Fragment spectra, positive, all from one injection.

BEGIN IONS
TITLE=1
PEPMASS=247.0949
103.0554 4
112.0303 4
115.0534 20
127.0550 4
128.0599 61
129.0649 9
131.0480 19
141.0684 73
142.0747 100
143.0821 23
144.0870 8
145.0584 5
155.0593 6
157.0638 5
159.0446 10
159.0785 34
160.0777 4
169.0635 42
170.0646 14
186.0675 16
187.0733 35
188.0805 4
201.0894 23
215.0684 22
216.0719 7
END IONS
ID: Ion C14H15O4+, likely [M+H]+ of C14H14O4; structure open. Estimated probability 0.81. Retention time: 3.5 min.
Fragment ions: 115.0534 C9H7+ (loss of C5H8O4); 131.0480 C9H7O+ (loss of C5H8O3); 141.0684 C11H9+ (loss of C3H6O4); 157.0638 C11H9O+ (loss of C3H6O3); 159.0785 C11H11O+ (loss of C3H4O3); 169.0635 C12H9O+ (loss of C2H6O3); 187.0733 C12H11O2+ (loss of C2H4O2); 201.0894 C13H13O2+ (loss of CH2O2); 215.0684 C13H11O3+ (loss of CH4O)

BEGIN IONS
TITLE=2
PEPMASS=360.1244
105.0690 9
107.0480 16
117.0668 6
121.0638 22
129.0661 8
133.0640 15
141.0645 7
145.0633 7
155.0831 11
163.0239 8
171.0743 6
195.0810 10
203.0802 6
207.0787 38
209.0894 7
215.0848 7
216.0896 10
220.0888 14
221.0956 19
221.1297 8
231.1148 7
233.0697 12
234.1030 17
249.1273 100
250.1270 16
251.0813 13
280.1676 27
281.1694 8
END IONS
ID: Ion C19H22NO4S+, likely [M+H]+ of C19H21NO4S; structure open. Estimated probability 0.89. Retention time: 3.5 min.
Fragment ions: 105.0690 C8H9+; 107.0480 C7H7O+; 121.0638 C8H9O+; 133.0640 C9H9O+; 145.0633 C10H9O+; 155.0831 C12H11+; 195.0810 C11H15OS+ (loss of C8H7NO3); 207.0787 C15H11O+ (loss of C4H11NO3S); 221.1297 C17H17+ (loss of C2H5NO4S); 231.1148 C18H15+ (loss of CH7NO4S); 280.1676 C19H22NO+ (loss of SO3)
Chance of each structure for C19H21NO4S [M+H]+: CNCCC=C1c2ccccc2CCc2ccc(OS(=O)(=O)O)cc21 (in silico), p=0.13; CNCCC=C1c2ccccc2CCc2cc(OS(=O)(=O)O)ccc21 (in silico), p=0.07; other, p=0.80

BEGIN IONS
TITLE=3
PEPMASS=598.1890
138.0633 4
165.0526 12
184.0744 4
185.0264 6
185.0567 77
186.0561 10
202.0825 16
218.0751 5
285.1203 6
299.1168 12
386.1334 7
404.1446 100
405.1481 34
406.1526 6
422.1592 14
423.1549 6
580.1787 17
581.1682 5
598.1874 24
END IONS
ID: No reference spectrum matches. No confident formula. Losses from the precursor: H2O to 580.1787, C6H8O6 to 422.1592. Retention time: 3.6 min.

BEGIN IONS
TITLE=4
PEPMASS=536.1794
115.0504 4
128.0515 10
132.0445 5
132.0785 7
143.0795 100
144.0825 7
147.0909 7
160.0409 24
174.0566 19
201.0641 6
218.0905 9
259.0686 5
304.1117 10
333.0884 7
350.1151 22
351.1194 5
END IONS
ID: Tentatively CCN1CCN(C(=O)NC(C(=O)NC(C(=O)O)C2NC(C(=O)O)C(C)(C)S2)c2ccccc2)C(=O)C1=O or a related isomer (C23H29N5O8S, [M+H]+). Likely class: Carboxylic acids and derivatives. Estimated probability 0.69. Retention time: 3.6 min.
Fragment ions: 115.0504 C4H7N2O2+; 128.0515 C6H10NS+; 132.0445 C8H6NO+; 132.0785 C9H10N+; 143.0795 C6H11N2O2+; 147.0909 C9H11N2+; 160.0409 C6H10NO2S+; 174.0566 C7H12NO2S+; 218.0905 C11H12N3O2+
Chance of each structure for C23H29N5O8S [M+H]+: CCN1CCN(C(=O)NC(C(=O)NC(C(=O)O)C2NC(C(=O)O)C(C)(C)S2)c2ccccc2)C(=O)C1=O, p=0.69; other, p=0.31

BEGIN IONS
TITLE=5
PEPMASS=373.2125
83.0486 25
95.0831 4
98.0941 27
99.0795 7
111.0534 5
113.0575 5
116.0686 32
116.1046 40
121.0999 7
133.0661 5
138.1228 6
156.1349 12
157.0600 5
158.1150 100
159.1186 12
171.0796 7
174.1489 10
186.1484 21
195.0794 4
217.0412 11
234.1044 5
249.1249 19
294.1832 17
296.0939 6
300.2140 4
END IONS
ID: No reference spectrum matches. No confident formula. Fragments with one fitting formula: 174.1489 C9H20NO2+, 116.0686 C5H10NO2+, 98.0941 C6H12N+. Retention time: 3.6 min.

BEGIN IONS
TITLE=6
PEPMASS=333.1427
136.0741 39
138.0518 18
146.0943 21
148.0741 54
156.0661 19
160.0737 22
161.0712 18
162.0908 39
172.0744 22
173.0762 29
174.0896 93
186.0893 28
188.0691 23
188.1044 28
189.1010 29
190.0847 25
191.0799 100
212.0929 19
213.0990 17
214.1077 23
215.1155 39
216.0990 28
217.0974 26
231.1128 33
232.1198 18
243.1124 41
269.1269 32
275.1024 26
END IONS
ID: Ion formula probably C17H21N2O5+. Estimated probability 0.52. Retention time: 3.7 min.
Fragment ions: 136.0741 C8H10NO+ (loss of C9H11NO4); 146.0943 C10H12N+ (loss of C7H9NO5); 148.0741 C9H10NO+ (loss of C8H11NO4); 160.0737 C10H10NO+ (loss of C7H11NO4); 161.0712 C9H9N2O+ (loss of C8H12O4); 162.0908 C10H12NO+ (loss of C7H9NO4); 172.0744 C11H10NO+ (loss of C6H11NO4); 174.0896 C11H12NO+ (loss of C6H9NO4); 186.0893 C12H12NO+ (loss of C5H9NO4); 188.0691 C11H10NO2+ (loss of C6H11NO3); 188.1044 C12H14NO+ (loss of C5H7NO4); 189.1010 C11H13N2O+ (loss of C6H8O4); 190.0847 C11H12NO2+ (loss of C6H9NO3); 191.0799 C10H11N2O2+ (loss of C7H10O3); 213.0990 C13H13N2O+ (loss of C4H8O4); 215.1155 C13H15N2O+ (loss of C4H6O4); 216.0990 C13H14NO2+ (loss of C4H7NO3); 217.0974 C12H13N2O2+ (loss of C5H8O3); 231.1128 C13H15N2O2+ (loss of C4H6O3); 243.1124 C14H15N2O2+ (loss of C3H6O3); 269.1269 C16H17N2O2+ (loss of CH2O2 + H2O); 275.1024 C14H15N2O4+ (loss of C3H6O)

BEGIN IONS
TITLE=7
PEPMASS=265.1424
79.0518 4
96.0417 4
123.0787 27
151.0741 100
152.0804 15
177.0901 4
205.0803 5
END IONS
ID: [M+H]+ of C15H20O4; best candidate, uncertain: Gamma-CEHC, Cc1c(O)cc2c(c1C)OC(C)(CCC(=O)O)CC2. Estimated probability 0.58. Retention time: 3.7 min.
Fragment ions: 79.0518 C6H7+ (loss of C9H14O4); 123.0787 C8H11O+ (loss of C7H10O3); 151.0741 C9H11O2+ (loss of C6H10O2); 177.0901 C11H13O2+ (loss of C4H8O2)
Chance of each structure for C15H20O4 [M+H]+: Gamma-CEHC, Cc1c(O)cc2c(c1C)OC(C)(CCC(=O)O)CC2, p=0.58; Cc1cc2c(c(C)c1O)CC(CC(=O)O)C(C)(C)O2, p=0.05; Cc1cc2c(c(C)c1O)CCC(C)(CCC(=O)O)O2, p=0.04; Cc1cc(O)c(C)c2c1OC(C)(CCC(=O)O)CC2, p=0.03; other, p=0.30

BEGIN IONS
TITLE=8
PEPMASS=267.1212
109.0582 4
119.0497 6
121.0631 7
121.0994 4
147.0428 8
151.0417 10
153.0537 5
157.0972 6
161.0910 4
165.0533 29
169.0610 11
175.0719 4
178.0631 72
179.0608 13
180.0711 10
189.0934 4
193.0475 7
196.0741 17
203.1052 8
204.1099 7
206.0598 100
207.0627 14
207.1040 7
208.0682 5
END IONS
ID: Ion formula probably C14H19O5+. Some main peaks are unassigned, so the spectrum may be mixed. Retention time: 3.9 min.

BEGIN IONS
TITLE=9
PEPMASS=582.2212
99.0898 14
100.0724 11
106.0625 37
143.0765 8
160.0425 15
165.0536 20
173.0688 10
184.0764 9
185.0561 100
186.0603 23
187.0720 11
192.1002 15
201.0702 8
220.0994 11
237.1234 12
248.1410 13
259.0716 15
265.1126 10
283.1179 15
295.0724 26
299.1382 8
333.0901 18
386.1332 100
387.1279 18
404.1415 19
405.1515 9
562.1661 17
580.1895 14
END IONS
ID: Ion formula probably C25H36N5O9S+. This scan alone may not settle the call. Estimated probability 0.74. Retention time: 3.9 min.
Fragment ions: 99.0898 C5H11N2+; 160.0425 C6H10NO2S+; 165.0536 C9H9O3+; 173.0688 C10H9N2O+; 184.0764 C9H14NOS+; 192.1002 C11H14NO2+; 220.0994 C9H18NO3S+; 265.1126 C8H17N4O6+

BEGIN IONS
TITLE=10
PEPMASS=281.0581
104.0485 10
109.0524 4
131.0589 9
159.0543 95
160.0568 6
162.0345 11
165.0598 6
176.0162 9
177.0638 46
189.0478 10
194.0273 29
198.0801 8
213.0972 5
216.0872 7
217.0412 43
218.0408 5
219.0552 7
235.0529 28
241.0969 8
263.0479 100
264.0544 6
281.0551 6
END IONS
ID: Ion C12H13N2O4S+, likely [M+H]+ of C12H12N2O4S; structure open. This scan alone may not settle the call. Estimated probability 0.83. Retention time: 3.9 min.
Fragment ions: 104.0485 C7H6N+ (loss of C5H7NO4S); 131.0589 C8H7N2+ (loss of C4H6O4S); 159.0543 C9H7N2O+ (loss of C3H6O3S); 162.0345 C9H8NS+ (loss of C3H5NO4); 176.0162 C9H6NOS+ (loss of C3H7NO3); 177.0638 C9H9N2O2+ (loss of C3H4O2S); 189.0478 C10H9N2S+ (loss of C2H4O4); 194.0273 C9H8NO2S+ (loss of C3H5NO2); 217.0412 C11H9N2OS+ (loss of CH2O2 + H2O); 218.0408 C11H8NO4+ (loss of CH5NS); 219.0552 C11H11N2OS+ (loss of CH2O3); 235.0529 C11H11N2O2S+ (loss of CH2O2); 263.0479 C12H11N2O3S+ (loss of H2O); 281.0551 C12H13N2O4S+ precursor

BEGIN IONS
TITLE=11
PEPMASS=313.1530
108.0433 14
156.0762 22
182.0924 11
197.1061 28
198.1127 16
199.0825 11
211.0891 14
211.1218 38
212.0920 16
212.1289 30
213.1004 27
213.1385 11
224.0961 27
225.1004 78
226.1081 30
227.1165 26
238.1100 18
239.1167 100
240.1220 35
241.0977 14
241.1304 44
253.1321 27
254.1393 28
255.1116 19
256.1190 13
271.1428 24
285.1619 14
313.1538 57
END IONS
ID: Ion C18H21N2O3+, likely [M+H]+ of C18H20N2O3; structure open. Estimated probability 0.75. Retention time: 3.9 min.
Fragment ions: 108.0433 C6H6NO+; 197.1061 C13H13N2+ (loss of C5H8O3); 211.1218 C14H15N2+ (loss of C4H6O3); 213.1004 C13H13N2O+ (loss of C5H8O2); 213.1385 C14H17N2+ (loss of C4H4O3); 225.1004 C14H13N2O+ (loss of C4H8O2); 227.1165 C14H15N2O+ (loss of C4H6O2); 239.1167 C15H15N2O+ (loss of C3H6O2); 241.1304 C15H17N2O+ (loss of C3H4O2); 253.1321 C16H17N2O+ (loss of C2H4O2); 255.1116 C15H15N2O2+ (loss of C3H6O); 271.1428 C16H19N2O2+ (loss of C2H2O); 313.1538 C18H21N2O3+ precursor

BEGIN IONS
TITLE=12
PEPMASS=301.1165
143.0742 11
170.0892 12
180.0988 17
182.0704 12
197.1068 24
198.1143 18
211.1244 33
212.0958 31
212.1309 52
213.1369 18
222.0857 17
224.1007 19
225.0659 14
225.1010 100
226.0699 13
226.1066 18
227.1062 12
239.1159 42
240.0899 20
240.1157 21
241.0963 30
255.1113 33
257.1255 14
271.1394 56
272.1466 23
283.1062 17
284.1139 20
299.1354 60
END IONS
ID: Ion formula probably C16H17N2O4+. Estimated probability 0.84. Retention time: 3.9 min.
Fragment ions: 180.0988 C10H14NO2+ (loss of C6H3NO2); 197.1068 C13H13N2+ (loss of C3H4O4); 225.0659 C13H9N2O2+ (loss of C3H8O2); 225.1010 C14H13N2O+ (loss of C2H4O3); 227.1062 C15H15O2+ (loss of CH2N2O2); 239.1159 C15H15N2O+ (loss of CH2O3); 241.0963 C14H13N2O2+ (loss of C2H4O2); 255.1113 C15H15N2O2+ (loss of CH2O2); 257.1255 C15H17N2O2+ (loss of CO2); 283.1062 C16H15N2O3+ (loss of H2O)

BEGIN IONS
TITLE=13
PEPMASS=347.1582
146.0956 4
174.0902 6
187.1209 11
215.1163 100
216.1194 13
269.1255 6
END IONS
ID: Ion C18H23N2O5+, likely [M+H]+ of C18H22N2O5; structure open. Estimated probability 0.88. Retention time: 3.9 min.
Fragment ions: 146.0956 C10H12N+; 174.0902 C11H12NO+ (loss of C7H11NO4); 187.1209 C12H15N2+ (loss of C6H8O5); 215.1163 C13H15N2O+ (loss of C5H8O4); 269.1255 C16H17N2O2+ (loss of C2H6O3)

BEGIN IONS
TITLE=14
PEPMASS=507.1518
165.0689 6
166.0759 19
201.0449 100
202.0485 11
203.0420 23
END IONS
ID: Ion formula probably C23H25ClN6NaO4+. This ion alone may not settle the call. Estimated probability 0.53. Retention time: 4.0 min.
Fragment ions: 165.0689 C13H9+

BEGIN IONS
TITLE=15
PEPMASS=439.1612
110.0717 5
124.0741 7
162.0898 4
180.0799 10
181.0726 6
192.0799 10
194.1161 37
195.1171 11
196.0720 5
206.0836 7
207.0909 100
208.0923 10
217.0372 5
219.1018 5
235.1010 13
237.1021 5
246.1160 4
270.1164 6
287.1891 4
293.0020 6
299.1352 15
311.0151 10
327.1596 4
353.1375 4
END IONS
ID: Tentatively CC(O)CCc1nc(Cl)c(CO)n1Cc1ccc(-c2ccccc2-c2nn[nH]n2)cc1 or a related isomer (C22H23ClN6O2, [M+H]+). This scan alone may not settle the call. Estimated probability 0.52. Retention time: 4.0 min.
Fragment ions: 124.0741 C7H10NO+; 162.0898 C10H12NO+; 180.0799 C13H10N+; 192.0799 C14H10N+
Chance of each structure for C22H23ClN6O2 [M+H]+: CC(O)CCc1nc(Cl)c(CO)n1Cc1ccc(-c2ccccc2-c2nn[nH]n2)cc1, p=0.37; CCCC(O)c1nc(Cl)c(CO)n1Cc1ccc(-c2ccccc2-c2nn[nH]n2)cc1, p=0.05; other, p=0.58

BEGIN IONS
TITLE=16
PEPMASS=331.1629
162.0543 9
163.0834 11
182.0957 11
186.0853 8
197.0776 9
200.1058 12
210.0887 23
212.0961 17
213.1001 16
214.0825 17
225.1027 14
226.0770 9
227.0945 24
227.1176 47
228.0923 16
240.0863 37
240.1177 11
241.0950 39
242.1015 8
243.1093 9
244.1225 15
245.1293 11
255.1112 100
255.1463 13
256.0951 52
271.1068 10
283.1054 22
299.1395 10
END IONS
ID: Ion formula probably C18H23N2O4+. Estimated probability 0.55. Retention time: 4.0 min.
Fragment ions: 162.0543 C9H8NO2+ (loss of C9H15NO2); 182.0957 C13H12N+ (loss of C5H11NO4); 197.0776 C10H13O4+ (loss of C8H10N2); 200.1058 C13H14NO+ (loss of C5H9NO3); 210.0887 C14H12NO+ (loss of C4H11NO3); 213.1001 C13H13N2O+ (loss of C5H10O3); 214.0825 C13H12NO2+ (loss of C5H11NO2); 225.1027 C14H13N2O+ (loss of C4H10O3); 227.1176 C14H15N2O+ (loss of C4H8O3); 241.0950 C14H13N2O2+ (loss of C4H10O2); 243.1093 C14H15N2O2+ (loss of C4H8O2); 255.1112 C15H15N2O2+ (loss of C3H8O2); 255.1463 C16H19N2O+ (loss of C2H4O3); 256.0951 C15H14NO3+ (loss of C3H9NO); 271.1068 C15H15N2O3+ (loss of C3H8O); 283.1054 C16H15N2O3+ (loss of C2H8O); 299.1395 C17H19N2O3+ (loss of CH4O)

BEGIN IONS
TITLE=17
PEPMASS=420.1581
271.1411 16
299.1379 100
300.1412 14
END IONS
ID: Ion C20H26N3O5S+, likely [M+H]+ of C20H25N3O5S; structure open. Estimated probability 0.76. Retention time: 4.0 min.
Fragment ions: 271.1411 C16H19N2O2+ (loss of C4H7NO3S)

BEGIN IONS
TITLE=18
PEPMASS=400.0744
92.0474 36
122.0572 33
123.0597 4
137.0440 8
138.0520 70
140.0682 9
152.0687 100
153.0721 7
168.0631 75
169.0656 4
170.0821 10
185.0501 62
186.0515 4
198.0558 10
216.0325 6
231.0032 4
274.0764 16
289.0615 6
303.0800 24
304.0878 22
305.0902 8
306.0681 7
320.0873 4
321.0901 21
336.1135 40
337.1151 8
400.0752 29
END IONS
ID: Likely COc1ccnc(CS(=O)(=O)c2nc3ccc(OC(F)F)cc3[nH]2)c1OC (C16H15F2N3O5S, [M+H]+). Estimated probability 0.80. Retention time: 4.1 min.
Fragment ions: 92.0474 C6H6N+; 137.0440 C4H9O5+; 140.0682 C7H10NO2+; 152.0687 C8H10NO2+; 336.1135 C16H16F2N3O3+ (loss of O2S); 400.0752 C16H16F2N3O5S+ precursor
Chance of each structure for C16H15F2N3O5S [M+H]+: COc1ccnc(CS(=O)(=O)c2nc3ccc(OC(F)F)cc3[nH]2)c1OC, p=0.80; other, p=0.20

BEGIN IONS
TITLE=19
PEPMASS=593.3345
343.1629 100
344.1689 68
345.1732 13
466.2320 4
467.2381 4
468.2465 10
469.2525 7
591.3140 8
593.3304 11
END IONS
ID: Ion C33H45N4O6+, likely [M+H]+ of C33H44N4O6; structure open. Likely class: Tetrapyrroles and derivatives. This scan alone may not settle the call. Estimated probability 0.80. Retention time: 4.1 min.
Fragment ions: 467.2381 C28H35O6+ (loss of C5H10N4); 469.2525 C28H37O6+ (loss of C5H8N4); 593.3304 C33H45N4O6+ precursor
Chance of each structure for C33H44N4O6 [M+H]+: CCC1=C(C)C(=O)NC1CC1=NC(=Cc2[nH]c(CC3NC(=O)C(CC)C3C)c(C)c2CCC(=O)O)C(CCC(=O)O)=C1C (in silico), p=0.10; CCC=C(C)C(Cc1[nH]c(C=C2N=C(CC3NC(=O)C(C)=C3CC)C(C)=C2CCC(=O)O)c(CCC(=O)O)c1C)NC=O, p=0.03; other, p=0.87

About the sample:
Source: Homo sapiens
MS platform: maXis
Study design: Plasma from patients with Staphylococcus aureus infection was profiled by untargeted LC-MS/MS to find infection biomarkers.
Material: plasma
Study: S aureus infection biomarkers
Repository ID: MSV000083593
